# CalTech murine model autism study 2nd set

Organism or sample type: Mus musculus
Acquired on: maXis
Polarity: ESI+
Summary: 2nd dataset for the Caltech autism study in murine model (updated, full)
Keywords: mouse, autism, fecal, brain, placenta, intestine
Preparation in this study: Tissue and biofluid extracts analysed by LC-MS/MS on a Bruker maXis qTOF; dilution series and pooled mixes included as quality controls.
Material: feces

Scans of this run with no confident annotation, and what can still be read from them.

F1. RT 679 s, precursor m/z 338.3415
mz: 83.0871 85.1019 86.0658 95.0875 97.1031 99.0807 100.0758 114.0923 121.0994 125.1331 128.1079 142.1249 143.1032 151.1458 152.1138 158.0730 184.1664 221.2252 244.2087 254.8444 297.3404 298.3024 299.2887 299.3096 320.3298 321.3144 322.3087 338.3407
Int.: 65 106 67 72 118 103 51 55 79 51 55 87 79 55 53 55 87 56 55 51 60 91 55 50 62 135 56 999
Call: Ion formula C22H44NO+; adduct and structure open.

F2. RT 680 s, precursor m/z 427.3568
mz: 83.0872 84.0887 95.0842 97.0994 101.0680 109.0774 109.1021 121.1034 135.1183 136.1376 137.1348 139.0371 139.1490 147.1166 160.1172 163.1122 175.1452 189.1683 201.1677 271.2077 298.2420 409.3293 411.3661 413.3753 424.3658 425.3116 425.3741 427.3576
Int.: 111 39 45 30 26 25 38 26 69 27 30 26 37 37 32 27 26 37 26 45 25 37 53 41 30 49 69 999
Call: Tentative composition C29H47O2+.

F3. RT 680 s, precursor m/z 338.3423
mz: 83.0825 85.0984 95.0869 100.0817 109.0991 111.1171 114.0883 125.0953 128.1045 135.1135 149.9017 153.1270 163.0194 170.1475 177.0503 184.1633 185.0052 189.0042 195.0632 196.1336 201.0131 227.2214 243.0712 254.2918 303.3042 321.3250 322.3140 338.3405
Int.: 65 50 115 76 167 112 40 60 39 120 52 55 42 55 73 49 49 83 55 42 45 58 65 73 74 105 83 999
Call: Ion formula C22H44NO+; adduct and structure open. This scan alone may not settle the call.

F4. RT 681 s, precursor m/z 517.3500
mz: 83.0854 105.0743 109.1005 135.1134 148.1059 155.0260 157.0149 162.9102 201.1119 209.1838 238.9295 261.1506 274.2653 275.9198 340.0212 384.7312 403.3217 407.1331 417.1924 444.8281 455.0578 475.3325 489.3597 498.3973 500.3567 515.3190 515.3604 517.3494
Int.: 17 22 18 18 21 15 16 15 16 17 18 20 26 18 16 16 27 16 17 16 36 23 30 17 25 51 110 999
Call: Low-mass fragments fit 109.1005 C8H13+, 83.0854 C6H11+.

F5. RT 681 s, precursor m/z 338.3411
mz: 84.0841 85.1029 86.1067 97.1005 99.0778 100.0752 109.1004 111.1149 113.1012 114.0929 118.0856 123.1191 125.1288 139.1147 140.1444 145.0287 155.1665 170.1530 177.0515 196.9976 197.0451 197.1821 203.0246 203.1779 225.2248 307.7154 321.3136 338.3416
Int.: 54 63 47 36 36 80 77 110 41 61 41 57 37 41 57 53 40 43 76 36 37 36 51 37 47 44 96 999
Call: Tentative composition C22H44NO+.

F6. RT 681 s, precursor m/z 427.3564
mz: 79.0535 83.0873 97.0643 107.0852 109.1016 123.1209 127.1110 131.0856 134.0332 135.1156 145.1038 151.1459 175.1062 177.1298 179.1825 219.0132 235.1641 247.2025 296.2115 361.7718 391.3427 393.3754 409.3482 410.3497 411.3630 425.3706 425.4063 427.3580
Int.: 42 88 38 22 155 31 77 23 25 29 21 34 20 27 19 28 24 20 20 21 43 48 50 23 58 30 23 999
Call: Ion formula C29H47O2+; adduct and structure open.

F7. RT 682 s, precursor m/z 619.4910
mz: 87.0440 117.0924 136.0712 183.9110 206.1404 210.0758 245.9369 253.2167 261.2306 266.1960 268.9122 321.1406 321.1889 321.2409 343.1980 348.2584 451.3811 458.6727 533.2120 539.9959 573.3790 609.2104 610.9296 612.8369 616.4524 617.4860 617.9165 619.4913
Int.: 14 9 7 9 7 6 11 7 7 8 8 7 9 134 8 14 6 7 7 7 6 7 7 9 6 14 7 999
label: [C4H7O2+] - - - - - - [C16H29O2+] - - - - - [C18H34NaO3+] - - - - - - - - - - - - - [C36H68NaO6+ (precursor)]
Call: Tentative composition C36H68NaO6+. This scan alone may not settle the call. (p = 0.80)

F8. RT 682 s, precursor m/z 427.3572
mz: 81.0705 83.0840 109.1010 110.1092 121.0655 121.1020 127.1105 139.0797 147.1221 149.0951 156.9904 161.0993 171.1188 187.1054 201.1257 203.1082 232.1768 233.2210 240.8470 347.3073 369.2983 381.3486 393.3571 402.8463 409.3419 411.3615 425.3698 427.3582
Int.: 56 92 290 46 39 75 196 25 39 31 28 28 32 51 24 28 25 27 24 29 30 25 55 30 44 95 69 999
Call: Ion formula C29H47O2+; adduct and structure open.

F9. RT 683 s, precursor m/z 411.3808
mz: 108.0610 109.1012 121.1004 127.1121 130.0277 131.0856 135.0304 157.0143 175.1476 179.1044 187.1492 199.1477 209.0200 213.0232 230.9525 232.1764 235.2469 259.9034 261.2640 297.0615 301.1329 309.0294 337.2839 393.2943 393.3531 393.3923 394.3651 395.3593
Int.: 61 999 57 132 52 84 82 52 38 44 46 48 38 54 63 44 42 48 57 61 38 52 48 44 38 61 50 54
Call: Low-mass fragments fit 135.0304 C5H3N4O+, 131.0856 C10H11+, 127.1121 C8H15O+, 109.1012 C8H13+.

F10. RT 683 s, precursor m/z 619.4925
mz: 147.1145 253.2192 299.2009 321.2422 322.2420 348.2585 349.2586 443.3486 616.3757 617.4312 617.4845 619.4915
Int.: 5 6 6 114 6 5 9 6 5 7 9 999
label: - - [C20H27O2+] [C20H33O3+] - - [C18H37O6+] [C27H48NaO3+] - - - -
Call: Tentative composition C36H68NaO6+. This ion alone may not settle the call. (p = 0.69)

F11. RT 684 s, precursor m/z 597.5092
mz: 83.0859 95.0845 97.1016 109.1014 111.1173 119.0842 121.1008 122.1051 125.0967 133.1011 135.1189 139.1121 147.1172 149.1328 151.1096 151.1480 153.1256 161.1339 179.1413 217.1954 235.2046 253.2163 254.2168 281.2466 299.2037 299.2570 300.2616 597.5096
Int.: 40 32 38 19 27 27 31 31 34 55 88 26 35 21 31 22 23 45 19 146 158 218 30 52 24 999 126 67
label: - - - - - - - - - [C10H13+] - - - - - - - - - [C16H25+] - [C16H29O2+] - [C18H33O2+] - [C18H35O3+] - [C36H69O6+ (precursor)]
Call: Tentative composition C36H69O6+. (p = 0.81)

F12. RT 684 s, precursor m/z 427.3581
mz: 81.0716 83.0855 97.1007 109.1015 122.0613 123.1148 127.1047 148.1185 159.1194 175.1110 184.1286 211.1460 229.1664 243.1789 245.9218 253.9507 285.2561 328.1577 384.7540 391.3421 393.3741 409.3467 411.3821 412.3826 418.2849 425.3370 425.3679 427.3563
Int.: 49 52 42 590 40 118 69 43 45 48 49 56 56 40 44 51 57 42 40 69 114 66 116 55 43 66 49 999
label: - [C6H11+] [C7H13+] [C8H13+] - - - - - [C12H15O+] - - - - - - - - - - - [C29H45O+ loss of H2O] - - - - - [C29H47O2+ (precursor)]
Call: Ion formula C29H47O2+; adduct and structure open. This scan alone may not settle the call. (p = 0.92)

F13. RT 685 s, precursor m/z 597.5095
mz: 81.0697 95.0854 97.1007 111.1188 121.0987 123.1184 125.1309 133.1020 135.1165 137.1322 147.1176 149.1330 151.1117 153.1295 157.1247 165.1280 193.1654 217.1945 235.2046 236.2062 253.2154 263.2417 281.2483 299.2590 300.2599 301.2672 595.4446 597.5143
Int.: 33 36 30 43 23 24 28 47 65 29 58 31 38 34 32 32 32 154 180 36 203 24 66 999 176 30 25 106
label: - - - - - - - [C10H13+] [C10H15+] - [C11H15+] - - - - - - [C16H25+] - - [C16H29O2+] - [C18H33O2+] [C18H35O3+] - - - [C36H69O6+ (precursor)]
Call: Tentative composition C36H69O6+. (p = 0.81)

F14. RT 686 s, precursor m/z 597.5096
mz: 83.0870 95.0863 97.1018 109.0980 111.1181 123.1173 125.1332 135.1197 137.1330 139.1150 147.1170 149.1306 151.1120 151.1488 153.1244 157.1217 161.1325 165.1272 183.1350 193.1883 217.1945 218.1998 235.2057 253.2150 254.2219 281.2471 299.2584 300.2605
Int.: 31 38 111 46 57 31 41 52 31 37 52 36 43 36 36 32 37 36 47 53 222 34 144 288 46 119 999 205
label: - - [C7H13+] - - - [C9H17+] - - - [C11H15+] - [C10H15O+] - - - - - - - [C16H25+] - [C16H27O+] - - [C18H33O2+] [C18H35O3+] -
Call: Tentative composition C36H69O6+. (p = 0.81)

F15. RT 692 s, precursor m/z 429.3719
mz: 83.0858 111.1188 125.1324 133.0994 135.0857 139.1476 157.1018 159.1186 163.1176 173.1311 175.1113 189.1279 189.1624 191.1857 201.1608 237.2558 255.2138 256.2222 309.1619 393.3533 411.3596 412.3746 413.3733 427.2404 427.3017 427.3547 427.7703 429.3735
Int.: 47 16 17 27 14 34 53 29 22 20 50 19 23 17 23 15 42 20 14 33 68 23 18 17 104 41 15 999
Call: Tentative composition C29H49O2+.

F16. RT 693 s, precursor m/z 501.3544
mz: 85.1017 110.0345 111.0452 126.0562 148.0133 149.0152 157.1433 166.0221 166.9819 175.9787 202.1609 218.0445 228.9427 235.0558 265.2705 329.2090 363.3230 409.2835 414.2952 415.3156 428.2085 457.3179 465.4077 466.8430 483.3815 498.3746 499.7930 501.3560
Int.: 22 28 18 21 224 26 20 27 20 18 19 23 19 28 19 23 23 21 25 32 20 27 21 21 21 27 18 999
label: [C6H13+] - - - [C6H5NaO3+•] - - - - - - - - - - [C19H30NaO3+] [C22H44NaO2+] - - - - - - - - - - [C29H50NaO5+ (precursor)]
Call: Tentative composition C29H50NaO5+. This ion alone may not settle the call. (p = 0.79)

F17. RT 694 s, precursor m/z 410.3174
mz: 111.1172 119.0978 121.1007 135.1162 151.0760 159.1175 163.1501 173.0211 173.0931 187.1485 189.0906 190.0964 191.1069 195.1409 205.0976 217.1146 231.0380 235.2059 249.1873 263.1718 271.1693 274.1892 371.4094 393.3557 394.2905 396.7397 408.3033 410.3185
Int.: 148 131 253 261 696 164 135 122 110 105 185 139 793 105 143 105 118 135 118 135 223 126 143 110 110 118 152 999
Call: Low-mass fragments fit 159.1175 C12H15+, 151.0760 C9H11O2+, 135.1162 C10H15+, 121.1007 C9H13+, 111.1172 C8H15+.

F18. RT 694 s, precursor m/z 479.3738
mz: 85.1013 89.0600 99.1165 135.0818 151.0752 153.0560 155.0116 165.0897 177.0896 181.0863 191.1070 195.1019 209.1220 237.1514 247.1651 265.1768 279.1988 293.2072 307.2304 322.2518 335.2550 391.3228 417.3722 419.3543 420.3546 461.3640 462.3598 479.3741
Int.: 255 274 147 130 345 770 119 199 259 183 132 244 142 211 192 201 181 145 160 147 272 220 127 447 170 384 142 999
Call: Tentative composition C29H51O5+. This scan alone may not settle the call.

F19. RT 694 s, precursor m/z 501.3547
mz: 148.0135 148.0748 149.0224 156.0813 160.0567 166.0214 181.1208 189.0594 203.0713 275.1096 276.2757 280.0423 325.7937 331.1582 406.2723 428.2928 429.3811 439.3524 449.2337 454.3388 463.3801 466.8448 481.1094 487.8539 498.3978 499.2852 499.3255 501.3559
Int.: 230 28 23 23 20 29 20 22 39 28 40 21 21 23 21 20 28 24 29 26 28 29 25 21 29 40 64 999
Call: Tentative composition C29H50NaO5+. This ion alone may not settle the call.
